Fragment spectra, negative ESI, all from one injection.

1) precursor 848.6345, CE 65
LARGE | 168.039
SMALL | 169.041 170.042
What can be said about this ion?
Tentative composition C46H91NO10P-. Much of the strong signal is not assigned to this ion. Retention 3.8 min.

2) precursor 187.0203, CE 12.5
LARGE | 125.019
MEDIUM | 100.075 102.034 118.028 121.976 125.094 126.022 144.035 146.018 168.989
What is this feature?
Not annotated. Retention 5.7 min.

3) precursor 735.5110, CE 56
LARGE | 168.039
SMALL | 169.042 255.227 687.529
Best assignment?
Tentative composition C39H77ClN2O6P-. Retention 4.5 min.

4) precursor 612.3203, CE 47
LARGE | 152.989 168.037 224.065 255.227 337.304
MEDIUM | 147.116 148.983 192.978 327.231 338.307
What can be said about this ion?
By mass alone: 147.116 C11H15-. Retention 4.6 min.

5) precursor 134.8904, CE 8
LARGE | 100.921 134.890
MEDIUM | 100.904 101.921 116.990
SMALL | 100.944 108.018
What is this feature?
Likely inorganic or metal-containing ion. Estimated probability 0.80. Retention 8.2 min.

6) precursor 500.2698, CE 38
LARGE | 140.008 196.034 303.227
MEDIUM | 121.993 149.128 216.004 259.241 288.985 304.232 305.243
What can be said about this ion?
Tentative composition C23H44NNaO7P-. This ion alone may not settle the call. Estimated probability 0.59. Retention 5.3 min.
Peaks: 196.034: C3H12NNaO5P-; 259.241: C19H31-; 303.227: C18H32NaO2- (loss of C5H12NO5P); 305.243: C18H34NaO2- (loss of C5H10NO5P)

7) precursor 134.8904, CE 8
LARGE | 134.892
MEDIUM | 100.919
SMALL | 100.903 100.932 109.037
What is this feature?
Likely inorganic or metal-containing ion. A better scan would help confirm this. Estimated probability 0.75. Retention 6.4 min.

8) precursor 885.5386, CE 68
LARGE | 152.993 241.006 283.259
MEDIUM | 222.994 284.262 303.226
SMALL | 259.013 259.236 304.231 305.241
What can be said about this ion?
Composition C47H82O13P-; not identified further. Retention 5.4 min.

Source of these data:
Organism: Homo sapiens
MS platform: Agilent 6550 QTOF
This injection: method: HILIC negative mode; material: follicular fluid; sample source: Follicular fluid; fertility status: Control
Dataset: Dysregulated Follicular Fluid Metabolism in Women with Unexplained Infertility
